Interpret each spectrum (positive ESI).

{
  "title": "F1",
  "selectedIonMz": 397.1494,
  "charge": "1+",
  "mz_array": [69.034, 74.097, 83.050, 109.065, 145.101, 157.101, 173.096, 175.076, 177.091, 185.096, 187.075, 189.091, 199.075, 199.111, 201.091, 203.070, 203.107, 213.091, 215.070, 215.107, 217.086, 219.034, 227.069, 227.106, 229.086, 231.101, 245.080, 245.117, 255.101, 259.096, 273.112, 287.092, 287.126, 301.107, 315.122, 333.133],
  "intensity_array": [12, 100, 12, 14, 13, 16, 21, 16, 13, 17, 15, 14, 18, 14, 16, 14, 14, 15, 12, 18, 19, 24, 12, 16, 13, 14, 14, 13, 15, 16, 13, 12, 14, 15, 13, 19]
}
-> Ion C19H25O9+, likely [M+H]+ of C19H24O9; structure open. RT = 3.7 min.
Fragment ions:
  69.034 C4H5O+
  83.050 C5H7O+
  109.065 C7H9O+
  145.101 C11H13+
  157.101 C12H13+
  173.096 C12H13O+
  175.076 C11H11O2+
  177.091 C11H13O2+
  185.096 C13H13O+
  187.075 C12H11O2+
  189.091 C12H13O2+
  199.075 C13H11O2+
  199.111 C14H15O+
  201.091 C13H13O2+
  203.107 C13H15O2+
  215.070 C13H11O3+
  215.107 C14H15O2+
  217.086 C13H13O3+
  229.086 C14H13O3+
  245.117 C15H17O3+
  255.101 C16H15O3+
  287.092 C16H15O5+

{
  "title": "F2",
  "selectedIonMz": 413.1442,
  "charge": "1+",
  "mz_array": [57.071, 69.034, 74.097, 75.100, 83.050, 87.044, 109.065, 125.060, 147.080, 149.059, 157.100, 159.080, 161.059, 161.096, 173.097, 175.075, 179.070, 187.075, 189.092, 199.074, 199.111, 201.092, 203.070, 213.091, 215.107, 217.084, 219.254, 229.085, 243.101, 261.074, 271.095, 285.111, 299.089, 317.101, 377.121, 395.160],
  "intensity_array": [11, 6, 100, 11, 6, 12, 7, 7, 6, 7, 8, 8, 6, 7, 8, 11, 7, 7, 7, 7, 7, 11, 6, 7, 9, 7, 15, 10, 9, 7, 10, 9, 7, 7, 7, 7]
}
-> Composition C19H25O10+; not identified further. This scan alone may not settle the call. Much of the strong signal is not assigned to this ion. RT = 3.8 min

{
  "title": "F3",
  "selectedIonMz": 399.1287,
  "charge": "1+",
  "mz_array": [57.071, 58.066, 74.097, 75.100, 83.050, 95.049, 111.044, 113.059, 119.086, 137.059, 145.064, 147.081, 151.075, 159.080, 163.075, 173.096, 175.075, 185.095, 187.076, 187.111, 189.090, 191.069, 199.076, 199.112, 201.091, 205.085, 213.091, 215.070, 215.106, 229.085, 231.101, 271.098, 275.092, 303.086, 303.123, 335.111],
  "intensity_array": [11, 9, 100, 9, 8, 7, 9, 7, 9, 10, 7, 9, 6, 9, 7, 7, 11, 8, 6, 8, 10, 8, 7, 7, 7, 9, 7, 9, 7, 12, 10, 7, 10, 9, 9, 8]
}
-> Tentative composition C18H23O10+. This scan alone may not settle the call. Much of the strong signal is not assigned to this ion. RT = 3.8 min

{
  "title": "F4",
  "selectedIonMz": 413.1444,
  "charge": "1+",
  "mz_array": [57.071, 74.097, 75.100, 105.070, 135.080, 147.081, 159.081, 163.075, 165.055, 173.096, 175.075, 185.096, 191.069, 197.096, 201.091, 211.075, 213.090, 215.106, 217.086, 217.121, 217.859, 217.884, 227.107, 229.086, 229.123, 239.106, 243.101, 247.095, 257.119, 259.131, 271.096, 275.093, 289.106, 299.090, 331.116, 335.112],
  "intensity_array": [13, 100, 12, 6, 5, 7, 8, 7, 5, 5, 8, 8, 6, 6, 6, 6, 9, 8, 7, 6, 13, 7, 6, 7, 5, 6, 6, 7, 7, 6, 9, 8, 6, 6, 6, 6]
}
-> Composition C19H25O10+; not identified further. This scan alone may not settle the call. Much of the strong signal is not assigned to this ion. RT = 3.9 min

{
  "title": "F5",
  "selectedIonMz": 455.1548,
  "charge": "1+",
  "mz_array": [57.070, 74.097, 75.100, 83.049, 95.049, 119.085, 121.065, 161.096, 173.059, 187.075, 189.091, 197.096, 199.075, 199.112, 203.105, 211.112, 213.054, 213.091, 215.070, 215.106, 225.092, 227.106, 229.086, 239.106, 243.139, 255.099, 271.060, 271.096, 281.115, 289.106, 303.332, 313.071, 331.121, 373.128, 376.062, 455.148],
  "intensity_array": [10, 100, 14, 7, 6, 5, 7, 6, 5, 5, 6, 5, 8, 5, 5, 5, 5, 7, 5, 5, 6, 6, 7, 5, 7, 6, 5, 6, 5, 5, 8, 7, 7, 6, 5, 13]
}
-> Small ions: 121.065 C8H9O+, 95.049 C6H7O+, 83.049 C5H7O+, 74.097 C4H12N+, 57.070 C4H9+. RT = 3.9 min

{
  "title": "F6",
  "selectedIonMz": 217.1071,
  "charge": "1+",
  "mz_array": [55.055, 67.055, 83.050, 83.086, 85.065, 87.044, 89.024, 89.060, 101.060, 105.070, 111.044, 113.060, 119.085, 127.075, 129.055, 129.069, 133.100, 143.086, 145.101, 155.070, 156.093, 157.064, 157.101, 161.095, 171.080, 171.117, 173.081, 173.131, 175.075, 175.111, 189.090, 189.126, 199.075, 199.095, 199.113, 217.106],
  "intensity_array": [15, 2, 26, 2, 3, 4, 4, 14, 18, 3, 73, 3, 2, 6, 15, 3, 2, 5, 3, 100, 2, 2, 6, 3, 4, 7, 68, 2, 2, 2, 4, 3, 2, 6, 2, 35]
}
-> Tentatively Lactone G (AA-DEG), O=C1CCCCC(=O)OCCOCCO1 (C10H16O5, [M+H]+). RT = 4.0 min.
Structure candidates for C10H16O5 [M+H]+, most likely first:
  Lactone G (AA-DEG), O=C1CCCCC(=O)OCCOCCO1 0.51
  other 0.49
Fragment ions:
  55.055 C4H7+
  83.050 C5H7O+
  89.024 C3H5O3+
  89.060 C4H9O2+
  101.060 C5H9O2+
  111.044 C6H7O2+
  127.075 C7H11O2+ loss of C3H6O3
  129.055 C6H9O3+ loss of C4H8O2
  155.070 C8H11O3+ loss of C2H6O2
  173.081 C8H13O4+ loss of C2H4O
  217.106 C10H17O5+ precursor

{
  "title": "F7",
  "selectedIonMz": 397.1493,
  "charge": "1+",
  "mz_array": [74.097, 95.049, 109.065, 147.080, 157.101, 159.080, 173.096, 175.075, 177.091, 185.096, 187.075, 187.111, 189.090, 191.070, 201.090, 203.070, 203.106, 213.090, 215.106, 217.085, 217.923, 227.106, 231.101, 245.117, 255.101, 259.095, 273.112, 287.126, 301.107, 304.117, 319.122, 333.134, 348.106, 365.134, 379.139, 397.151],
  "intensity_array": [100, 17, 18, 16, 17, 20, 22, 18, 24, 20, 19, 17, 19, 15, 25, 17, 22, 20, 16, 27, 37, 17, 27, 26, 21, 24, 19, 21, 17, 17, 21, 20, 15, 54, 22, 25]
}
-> Composition C19H25O9+; not identified further. This scan alone may not settle the call. RT = 4.0 min

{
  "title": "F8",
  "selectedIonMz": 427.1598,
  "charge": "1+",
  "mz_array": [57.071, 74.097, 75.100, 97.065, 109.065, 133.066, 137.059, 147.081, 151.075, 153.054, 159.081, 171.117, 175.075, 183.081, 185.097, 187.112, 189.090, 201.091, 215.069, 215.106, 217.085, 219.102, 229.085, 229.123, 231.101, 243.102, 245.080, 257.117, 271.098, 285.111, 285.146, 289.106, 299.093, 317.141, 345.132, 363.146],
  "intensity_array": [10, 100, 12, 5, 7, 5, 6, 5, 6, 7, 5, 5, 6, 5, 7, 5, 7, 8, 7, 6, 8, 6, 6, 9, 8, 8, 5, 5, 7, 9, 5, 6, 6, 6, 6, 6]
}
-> Tentative composition C20H27O10+. Another ion of the same compound would help confirm this. Much of the strong signal is not assigned to this ion. RT = 4.1 min

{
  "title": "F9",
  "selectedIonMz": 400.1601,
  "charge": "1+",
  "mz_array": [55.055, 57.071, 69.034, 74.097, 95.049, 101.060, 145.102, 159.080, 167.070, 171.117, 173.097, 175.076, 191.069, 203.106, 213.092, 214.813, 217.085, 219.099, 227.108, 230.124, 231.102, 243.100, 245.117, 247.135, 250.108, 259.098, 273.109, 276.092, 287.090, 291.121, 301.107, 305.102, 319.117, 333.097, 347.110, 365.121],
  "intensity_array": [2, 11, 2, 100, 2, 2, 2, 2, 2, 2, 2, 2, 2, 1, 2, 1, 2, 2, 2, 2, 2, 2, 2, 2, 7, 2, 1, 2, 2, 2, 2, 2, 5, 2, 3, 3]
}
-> Tentative composition C18H26NO9+. RT = 4.1 min.
Fragment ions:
  57.071 C4H9+
  74.097 C4H12N+
  250.108 C13H16NO4+

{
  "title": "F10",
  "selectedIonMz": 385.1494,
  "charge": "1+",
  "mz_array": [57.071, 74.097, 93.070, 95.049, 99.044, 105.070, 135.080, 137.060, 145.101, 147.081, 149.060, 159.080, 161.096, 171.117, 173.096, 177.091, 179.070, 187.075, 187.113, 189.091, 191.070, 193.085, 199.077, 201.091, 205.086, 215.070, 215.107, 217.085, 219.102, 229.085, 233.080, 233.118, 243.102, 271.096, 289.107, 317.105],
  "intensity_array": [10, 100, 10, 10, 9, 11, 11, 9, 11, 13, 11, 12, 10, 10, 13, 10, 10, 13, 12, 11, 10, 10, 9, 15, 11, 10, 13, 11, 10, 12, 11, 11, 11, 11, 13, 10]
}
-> Tentative composition C18H25O9+. RT = 4.1 min.
Fragment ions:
  57.071 C4H9+
  93.070 C7H9+
  95.049 C6H7O+
  99.044 C5H7O2+
  105.070 C8H9+
  135.080 C9H11O+
  137.060 C8H9O2+
  145.101 C11H13+
  147.081 C10H11O+
  149.060 C9H9O2+
  159.080 C11H11O+
  161.096 C11H13O+
  171.117 C13H15+
  177.091 C11H13O2+
  179.070 C10H11O3+
  187.075 C12H11O2+
  187.113 C13H15O+
  189.091 C12H13O2+
  191.070 C11H11O3+
  199.077 C13H11O2+
  201.091 C13H13O2+
  205.086 C12H13O3+
  215.107 C14H15O2+
  219.102 C13H15O3+
  233.118 C14H17O3+
  243.102 C15H15O3+
  289.107 C16H17O5+ loss of C2H8O4

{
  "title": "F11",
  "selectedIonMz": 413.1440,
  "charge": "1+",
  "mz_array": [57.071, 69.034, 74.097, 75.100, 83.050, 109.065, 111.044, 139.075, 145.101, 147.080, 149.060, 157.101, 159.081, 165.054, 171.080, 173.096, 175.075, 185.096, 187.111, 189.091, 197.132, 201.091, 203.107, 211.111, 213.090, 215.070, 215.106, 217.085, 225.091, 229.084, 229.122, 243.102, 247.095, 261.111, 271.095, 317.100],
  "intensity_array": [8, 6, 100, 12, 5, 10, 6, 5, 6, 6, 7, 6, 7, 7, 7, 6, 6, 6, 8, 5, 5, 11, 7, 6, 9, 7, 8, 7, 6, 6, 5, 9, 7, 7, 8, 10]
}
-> Composition C19H25O10+; not identified further. This scan alone may not settle the call. Much of the strong signal is not assigned to this ion. RT = 4.1 min

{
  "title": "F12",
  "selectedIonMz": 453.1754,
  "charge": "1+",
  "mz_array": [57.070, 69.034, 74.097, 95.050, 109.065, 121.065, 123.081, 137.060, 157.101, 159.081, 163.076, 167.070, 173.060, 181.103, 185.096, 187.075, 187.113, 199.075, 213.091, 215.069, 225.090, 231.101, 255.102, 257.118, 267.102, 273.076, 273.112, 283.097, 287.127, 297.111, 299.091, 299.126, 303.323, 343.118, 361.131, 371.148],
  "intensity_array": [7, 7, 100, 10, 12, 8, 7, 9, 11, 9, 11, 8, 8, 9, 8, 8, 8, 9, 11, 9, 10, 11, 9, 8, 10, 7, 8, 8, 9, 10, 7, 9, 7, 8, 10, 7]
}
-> Small ions: 123.081 C8H11O+, 121.065 C8H9O+, 109.065 C7H9O+, 95.050 C6H7O+, 74.097 C4H12N+, 69.034 C4H5O+, 57.070 C4H9+. RT = 4.1 min

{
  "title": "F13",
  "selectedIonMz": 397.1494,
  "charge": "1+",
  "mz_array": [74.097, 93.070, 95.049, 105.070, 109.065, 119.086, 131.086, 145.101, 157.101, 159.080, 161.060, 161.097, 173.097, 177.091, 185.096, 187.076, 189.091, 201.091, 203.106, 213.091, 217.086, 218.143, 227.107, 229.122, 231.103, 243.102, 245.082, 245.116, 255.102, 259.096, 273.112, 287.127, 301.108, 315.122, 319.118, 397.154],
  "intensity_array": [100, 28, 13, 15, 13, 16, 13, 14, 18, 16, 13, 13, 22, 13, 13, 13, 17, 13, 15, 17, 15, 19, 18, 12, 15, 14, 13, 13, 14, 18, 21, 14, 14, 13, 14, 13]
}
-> Ion C19H25O9+, likely [M+H]+ of C19H24O9; structure open. RT = 4.1 min.
Fragment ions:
  93.070 C7H9+
  95.049 C6H7O+
  105.070 C8H9+
  109.065 C7H9O+
  119.086 C9H11+
  131.086 C10H11+
  145.101 C11H13+
  157.101 C12H13+
  159.080 C11H11O+
  161.060 C10H9O2+
  161.097 C11H13O+
  173.097 C12H13O+
  177.091 C11H13O2+
  185.096 C13H13O+
  187.076 C12H11O2+
  189.091 C12H13O2+
  201.091 C13H13O2+
  203.106 C13H15O2+
  213.091 C14H13O2+
  217.086 C13H13O3+
  227.107 C15H15O2+
  231.103 C14H15O3+
  243.102 C15H15O3+
  245.082 C14H13O4+
  255.102 C16H15O3+
  273.112 C16H17O4+
  301.108 C17H17O5+ loss of C2H8O4
  319.118 C17H19O6+ loss of C2H6O3
  397.154 C19H25O9+ precursor

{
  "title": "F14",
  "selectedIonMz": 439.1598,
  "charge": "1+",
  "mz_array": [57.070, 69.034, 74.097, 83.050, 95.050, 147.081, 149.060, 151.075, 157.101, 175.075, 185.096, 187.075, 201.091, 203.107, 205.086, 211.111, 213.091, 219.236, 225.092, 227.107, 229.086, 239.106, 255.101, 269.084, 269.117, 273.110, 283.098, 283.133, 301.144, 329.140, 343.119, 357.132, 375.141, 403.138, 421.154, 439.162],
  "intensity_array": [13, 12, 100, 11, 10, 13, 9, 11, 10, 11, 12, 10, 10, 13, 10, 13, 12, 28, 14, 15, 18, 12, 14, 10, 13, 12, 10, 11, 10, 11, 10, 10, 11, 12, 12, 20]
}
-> Tentative composition C21H27O10+. RT = 4.2 min

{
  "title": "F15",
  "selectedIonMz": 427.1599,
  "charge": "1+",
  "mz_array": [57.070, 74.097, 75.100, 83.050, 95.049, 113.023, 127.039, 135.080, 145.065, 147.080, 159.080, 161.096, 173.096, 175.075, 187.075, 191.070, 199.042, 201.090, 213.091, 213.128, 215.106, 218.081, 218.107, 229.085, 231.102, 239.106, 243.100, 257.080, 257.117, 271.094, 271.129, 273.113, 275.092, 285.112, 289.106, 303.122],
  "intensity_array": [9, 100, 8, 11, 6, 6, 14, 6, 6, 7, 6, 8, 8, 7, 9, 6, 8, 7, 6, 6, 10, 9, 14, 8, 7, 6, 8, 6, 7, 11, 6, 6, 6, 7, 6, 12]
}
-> Composition C20H27O10+; not identified further. Another ion of the same compound would help confirm this. Much of the strong signal is not assigned to this ion. RT = 4.2 min

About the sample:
Source given for the study: environmental samples
Mass spectrometer: Q Exactive
Method: LC-MS/MS positive mode, Q Exactive
Setting: CTD cast seawater
Material: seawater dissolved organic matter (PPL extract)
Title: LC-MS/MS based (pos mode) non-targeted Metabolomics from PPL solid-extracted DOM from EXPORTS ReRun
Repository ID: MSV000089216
